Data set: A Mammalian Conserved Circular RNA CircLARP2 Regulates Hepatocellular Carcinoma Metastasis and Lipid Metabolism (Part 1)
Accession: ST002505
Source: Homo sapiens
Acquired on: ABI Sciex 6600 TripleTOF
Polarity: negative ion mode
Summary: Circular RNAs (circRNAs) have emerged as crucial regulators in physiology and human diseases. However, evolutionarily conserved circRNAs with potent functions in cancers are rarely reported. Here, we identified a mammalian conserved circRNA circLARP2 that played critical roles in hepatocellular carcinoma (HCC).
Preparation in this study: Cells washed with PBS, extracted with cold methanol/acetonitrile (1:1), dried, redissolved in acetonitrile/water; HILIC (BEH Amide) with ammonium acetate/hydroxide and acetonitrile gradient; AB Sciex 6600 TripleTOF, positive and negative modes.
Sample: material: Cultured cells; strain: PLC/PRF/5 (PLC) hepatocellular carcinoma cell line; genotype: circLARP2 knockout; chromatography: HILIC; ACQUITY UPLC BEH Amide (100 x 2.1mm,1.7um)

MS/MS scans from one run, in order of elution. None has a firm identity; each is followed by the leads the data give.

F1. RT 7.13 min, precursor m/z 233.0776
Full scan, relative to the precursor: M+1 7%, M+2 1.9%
tall, > 50 %: 88.0410 [C3H6NO2-], 73.0410 [C2H5N2O-]
medium, 15–50 %: 71.0161, 145.0628 [C5H9N2O3- loss of C3H4O3], 74.0254 [C2H4NO2-]
short, ≤ 15 %: 115.0043 [C4H3O4-], 117.0704, 59.0158, 72.0476, 99.0568 [C4H7N2O-], 118.0516 [C4H8NO3-], 41.9978, 78.9614, 101.0696
Best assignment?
[M-H]- of C8H14N2O6; a weak lead is Thr-Asp, CC(O)C(N)C(=O)NC(CC(=O)O)C(=O)O or something close to it. Likely class: Carboxylic acids and derivatives.
Ranked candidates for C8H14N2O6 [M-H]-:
  Thr-Asp, CC(O)C(N)C(=O)NC(CC(=O)O)C(=O)O 51%
  other 49%

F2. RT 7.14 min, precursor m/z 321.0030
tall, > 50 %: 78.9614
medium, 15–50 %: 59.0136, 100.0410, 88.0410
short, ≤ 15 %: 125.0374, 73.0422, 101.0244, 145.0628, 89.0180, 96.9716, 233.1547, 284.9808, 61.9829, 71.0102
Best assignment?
Best ion formula, uncertain: C9H11N2O7P2-. The spectrum may be mixed.

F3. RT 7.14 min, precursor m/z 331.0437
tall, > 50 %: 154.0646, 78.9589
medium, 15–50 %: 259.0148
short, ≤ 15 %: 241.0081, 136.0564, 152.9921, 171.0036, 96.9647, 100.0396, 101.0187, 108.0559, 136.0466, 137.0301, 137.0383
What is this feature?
The ion is C9H16O11P-. A better scan would help confirm this. The spectrum may be mixed.

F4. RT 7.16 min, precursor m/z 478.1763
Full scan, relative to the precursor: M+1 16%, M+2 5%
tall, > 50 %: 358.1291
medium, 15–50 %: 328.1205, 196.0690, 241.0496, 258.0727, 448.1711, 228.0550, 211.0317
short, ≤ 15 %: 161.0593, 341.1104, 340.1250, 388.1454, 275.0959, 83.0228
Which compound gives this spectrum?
No confident formula. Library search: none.

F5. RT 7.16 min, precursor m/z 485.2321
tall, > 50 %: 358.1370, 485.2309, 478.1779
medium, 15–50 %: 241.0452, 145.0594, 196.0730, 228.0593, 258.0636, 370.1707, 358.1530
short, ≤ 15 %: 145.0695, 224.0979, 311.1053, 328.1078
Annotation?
No confident formula. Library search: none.

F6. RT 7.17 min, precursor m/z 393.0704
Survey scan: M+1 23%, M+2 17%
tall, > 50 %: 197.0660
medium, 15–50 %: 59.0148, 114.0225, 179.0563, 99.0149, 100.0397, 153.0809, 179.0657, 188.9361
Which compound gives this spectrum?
Low-mass fragments fit 59.0148 C2H3O2-. Formula candidates: C12H17N4O9S-, score 0.25. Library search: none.

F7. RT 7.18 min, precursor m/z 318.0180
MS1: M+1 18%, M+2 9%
tall, > 50 %: 64.9514 [HS2-], 175.0143 [C3H8N2NaO3S-], 120.0093, 143.0459, 199.0118
medium, 15–50 %: 86.0237 [C3H4NO2-], 154.0612 [C6H8N3O2-], 155.0272 [C6H7N2OS-], 177.0332 [C5H9N2O3S-], 181.0076 [C7H5N2O2S-], 230.9801
short, ≤ 15 %: 74.0025, 74.0218, 85.0374
What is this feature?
[M+Na-2H]- of C8H15N3O5S2; a weak lead is Cystinylglycine, NC(CSSCC(N)C(=O)NCC(=O)O)C(=O)O or something close to it. This ion alone may not settle the call.

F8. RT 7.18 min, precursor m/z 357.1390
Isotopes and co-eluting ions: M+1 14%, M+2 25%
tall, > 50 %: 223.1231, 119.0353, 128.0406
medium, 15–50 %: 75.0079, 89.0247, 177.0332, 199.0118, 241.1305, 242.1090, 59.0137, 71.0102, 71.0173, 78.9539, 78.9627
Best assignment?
Low-mass fragments fit 75.0079 C2H3O3-, 59.0137 C2H3O2-. No confident formula. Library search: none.

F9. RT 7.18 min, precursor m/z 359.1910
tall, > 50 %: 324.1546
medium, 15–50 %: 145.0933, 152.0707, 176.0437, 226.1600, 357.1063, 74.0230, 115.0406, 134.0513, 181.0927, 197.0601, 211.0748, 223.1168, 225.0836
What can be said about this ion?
Losses from the precursor: H2O + NH3 to 324.1546. Low-mass fragments fit 74.0230 C2H4NO2-. Commonly read as 74.0230 (glycinate), though other structures fit. No confident formula. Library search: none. The spectrum may be mixed.

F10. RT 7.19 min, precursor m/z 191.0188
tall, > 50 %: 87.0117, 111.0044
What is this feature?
The ion is C6H7O7-. A better scan would help confirm this. Some main peaks are unassigned, so the spectrum may be mixed.

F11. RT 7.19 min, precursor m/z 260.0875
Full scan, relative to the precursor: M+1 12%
tall, > 50 %: 113.0373, 102.0566 [C4H8NO2-], 128.0358 [C5H6NO3-], 96.0082 [C4H2NO2-]
medium, 15–50 %: 131.0471 [C4H7N2O3-], 41.9969 [CNO-], 146.0443 [C5H8NO4-], 95.0249 [C4H3N2O-], 114.0195 [C4H4NO3-], 199.0712 [C8H11N2O4- loss of CH3NO2]
short, ≤ 15 %: 58.0312, 59.0169, 71.0232, 84.0438 [C4H6NO-]
What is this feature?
The ion is C9H14N3O6-.

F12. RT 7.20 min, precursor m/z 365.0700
tall, > 50 %: 78.9602 [O3P-], 171.0073, 152.9956, 214.0451, 189.0886
medium, 15–50 %: 140.0118, 171.0735 [C5H12N2NaO3-], 183.9953, 291.0401 [C9H12N2O7P- loss of CH7NaO2], 167.9943, 211.9861, 343.0831, 347.0663, 365.0655
What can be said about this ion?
C10H19N2NaO9P-; most likely C10H21N2O9P as [M+Na-2H]-. No structure assigned. This ion alone may not settle the call.

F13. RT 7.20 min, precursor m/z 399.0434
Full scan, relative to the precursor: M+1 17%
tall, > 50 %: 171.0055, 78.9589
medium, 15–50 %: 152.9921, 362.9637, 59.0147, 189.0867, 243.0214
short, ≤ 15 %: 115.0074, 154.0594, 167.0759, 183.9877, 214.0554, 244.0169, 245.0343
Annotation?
Low-mass fragments fit 59.0147 C2H3O2-. Formula candidates: C11H16N2O12P-, score 0.24. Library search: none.

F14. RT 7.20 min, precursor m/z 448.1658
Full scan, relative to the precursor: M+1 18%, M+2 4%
tall, > 50 %: 131.0455 [C4H7N2O3-]
medium, 15–50 %: 328.1181, 113.0388 [C9H5-], 228.0593, 213.0964 [C7H17O7-], 114.0210, 448.1594, 210.0491
short, ≤ 15 %: 184.0754 [C12H10NO-], 310.1099, 78.9614, 96.0123, 99.0555 [C4H7N2O-], 167.0414
Annotation?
C16H26N5O10-; most likely C16H27N5O10 as [M-H]-. No structure assigned. A better scan would help confirm this.

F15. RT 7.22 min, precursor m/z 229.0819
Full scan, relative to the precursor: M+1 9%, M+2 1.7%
tall, > 50 %: 113.0717 [C5H9N2O-]
medium, 15–50 %: 78.9564, 185.0948, 115.0014
short, ≤ 15 %: 71.0138 [C3H3O2-], 114.0555 [C5H8NO2-], 88.0437, 44.0148 [CH2NO-], 68.0519, 111.0562, 41.9978, 85.0451, 96.9688, 141.1080
Annotation?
[M-H]- of C9H14N2O5; a weak lead is H-Pro-Asp-OH, O=C(O)CC(NC(=O)C1CCCN1)C(=O)O or something close to it. A better scan would help confirm this.
Ranked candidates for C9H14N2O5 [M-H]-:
  H-Pro-Asp-OH, O=C(O)CC(NC(=O)C1CCCN1)C(=O)O 51%
  other 49%

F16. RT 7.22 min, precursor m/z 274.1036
tall, > 50 %: 145.0645, 127.0519 [C5H7N2O2-], 128.0342 [C5H6NO3-]
medium, 15–50 %: 102.0552 [C4H8NO2-], 109.0412 [C5H5N2O-], 84.0464 [C4H6NO-], 42.0015, 58.0333, 70.0320, 101.0696, 115.0903, 146.0443 [C5H8NO4-]
short, ≤ 15 %: 78.9552, 82.0336
Best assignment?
The ion is C10H16N3O6-. Likely class: Carboxylic acids and derivatives.

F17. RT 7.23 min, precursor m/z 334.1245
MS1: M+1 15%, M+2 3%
tall, > 50 %: 113.0343 [C4H5N2O2-], 179.0429, 154.0628
medium, 15–50 %: 196.0729 [C8H10N3O3-], 141.0662 [C6H9N2O2-], 242.0803, 99.0568 [C4H7N2O-], 96.0068, 198.0889, 185.0546 [C7H9N2O4-], 210.0897, 42.0024, 78.9601, 86.0236 [C3H4NO2-]
What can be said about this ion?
Best ion formula, uncertain: C12H20N3O8-. This ion alone may not settle the call.

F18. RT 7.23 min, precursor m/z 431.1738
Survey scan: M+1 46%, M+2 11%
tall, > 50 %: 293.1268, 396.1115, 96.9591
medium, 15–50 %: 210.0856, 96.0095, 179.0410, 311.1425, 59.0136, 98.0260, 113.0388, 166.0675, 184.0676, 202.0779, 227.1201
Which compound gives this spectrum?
Low-mass fragments fit 96.0095 C4H2NO2-, 59.0136 C2H3O2-. Formula candidates: C21H27N4O4S-, score 0.08. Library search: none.

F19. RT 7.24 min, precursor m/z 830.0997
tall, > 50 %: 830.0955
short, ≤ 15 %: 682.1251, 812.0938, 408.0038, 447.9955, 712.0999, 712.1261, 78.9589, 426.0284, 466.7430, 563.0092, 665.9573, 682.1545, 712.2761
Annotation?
The ion is C23H36N7NaO17P3S-. This ion alone may not settle the call.

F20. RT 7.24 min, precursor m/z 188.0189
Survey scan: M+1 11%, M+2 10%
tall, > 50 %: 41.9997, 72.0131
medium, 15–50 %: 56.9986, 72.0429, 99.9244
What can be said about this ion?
Best ion formula, uncertain: C6H6NO6-. A better scan would help confirm this. Some main peaks are unassigned, so the spectrum may be mixed.

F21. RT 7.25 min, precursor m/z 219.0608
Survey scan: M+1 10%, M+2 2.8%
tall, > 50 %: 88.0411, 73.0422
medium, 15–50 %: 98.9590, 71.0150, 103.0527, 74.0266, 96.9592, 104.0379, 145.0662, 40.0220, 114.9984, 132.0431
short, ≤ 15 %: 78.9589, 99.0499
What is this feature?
Low-mass fragments fit 88.0411 C3H6NO2-. No confident formula. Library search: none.

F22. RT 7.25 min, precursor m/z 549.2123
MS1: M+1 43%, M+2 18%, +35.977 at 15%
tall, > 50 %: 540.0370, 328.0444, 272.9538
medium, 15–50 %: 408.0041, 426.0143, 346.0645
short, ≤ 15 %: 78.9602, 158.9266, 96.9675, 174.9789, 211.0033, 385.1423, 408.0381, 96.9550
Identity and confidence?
Best ion formula, uncertain: C20H33N6O12-. This ion alone may not settle the call. Some main peaks are unassigned, so the spectrum may be mixed.

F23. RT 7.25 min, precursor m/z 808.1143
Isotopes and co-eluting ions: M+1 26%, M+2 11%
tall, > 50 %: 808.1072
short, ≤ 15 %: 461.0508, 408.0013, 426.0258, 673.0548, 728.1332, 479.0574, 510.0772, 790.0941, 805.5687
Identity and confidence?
[M-H]- of C23H38N7O17P3S, probably Acetyl-CoA, CC(=O)SCCNC(=O)CCNC(=O)C(O)C(C)(C)COP(=O)(O)OP(=O)(O)OCC1OC(n2cnc3c(N)ncnc32)C(O)C1OP(=O)(O)O.
Ranked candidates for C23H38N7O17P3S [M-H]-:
  Acetyl-CoA, CC(=O)SCCNC(=O)CCNC(=O)C(O)C(C)(C)COP(=O)(O)OP(=O)(O)OCC1OC(n2cnc3c(N)ncnc32)C(O)C1OP(=O)(O)O 79%
  CC(=O)SCCNC(=O)CCNC(=O)C(O)C(C)(C)COP(=O)(O)OP(=O)(O)OCC1OC(n2cnc3c(N)ncnc32)C(OP(=O)(O)O)C1O 10%
  CC(C)(COP(=O)(O)OP(=O)(O)OCC1OC(n2cnc3c(N)ncnc32)C(O)C1OP(=O)(O)O)C(O)C(=O)NCCC(=O)NCCSCC=O 5%
  other 6%

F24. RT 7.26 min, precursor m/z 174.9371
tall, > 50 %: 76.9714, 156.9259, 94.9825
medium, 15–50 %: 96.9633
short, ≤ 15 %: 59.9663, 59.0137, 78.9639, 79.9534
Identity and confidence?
Reads as inorganic or metal-containing ion.

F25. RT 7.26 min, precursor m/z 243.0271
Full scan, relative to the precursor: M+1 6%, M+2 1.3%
tall, > 50 %: 78.9602 [O3P-]
short, ≤ 15 %: 96.9716
Which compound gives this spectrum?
C6H12O8P-; most likely C6H13O8P as [M-H]-. No structure assigned.
Ranked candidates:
  beta-fucose 1-phosphate, CC1OC(OP(=O)(O)O)C(O)C(O)C1O as [M-H]- 9%
  Sorbitol-6-phosphate, O=P(O)(O)OCC(O)C(O)C(O)C(O)CO as [M-H-H2O]- 6%
  COC1C(COP(=O)(O)O)OC(O)C1O as [M-H]- 4%
  COC1OC(COP(=O)(O)O)C(O)C1O as [M-H]- 4%
  other 77%

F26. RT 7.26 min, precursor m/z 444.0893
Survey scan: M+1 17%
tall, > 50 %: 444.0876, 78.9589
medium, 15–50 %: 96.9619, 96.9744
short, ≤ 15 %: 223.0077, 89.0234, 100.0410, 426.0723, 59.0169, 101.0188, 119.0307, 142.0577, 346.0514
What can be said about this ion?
Reads as inorganic or metal-containing ion. A better scan would help confirm this.

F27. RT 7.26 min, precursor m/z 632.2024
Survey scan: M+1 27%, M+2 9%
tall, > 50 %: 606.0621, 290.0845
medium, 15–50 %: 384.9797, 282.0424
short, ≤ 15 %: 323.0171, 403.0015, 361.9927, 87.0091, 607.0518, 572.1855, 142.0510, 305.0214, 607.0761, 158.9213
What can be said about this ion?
Best ion formula, uncertain: C23H38NO19-.

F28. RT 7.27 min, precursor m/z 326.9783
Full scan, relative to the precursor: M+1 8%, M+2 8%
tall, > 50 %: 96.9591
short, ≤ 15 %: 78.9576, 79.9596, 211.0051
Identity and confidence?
Reads as inorganic or metal-containing ion. A better scan would help confirm this.

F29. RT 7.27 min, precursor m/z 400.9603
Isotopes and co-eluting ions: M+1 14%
tall, > 50 %: 96.9619, 302.9925, 78.9601 [O3P-]
medium, 15–50 %: 284.9831
short, ≤ 15 %: 364.9391 [C9H7N2O8P2S- loss of 2 H2O], 321.0047 [C9H11N2O7P2- loss of SO3], 195.0079, 303.9937, 59.0147, 79.9546, 111.0191, 128.0357, 156.9381, 176.9302
Best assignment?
Best ion formula, uncertain: C9H11N2O10P2S-. A better scan would help confirm this.
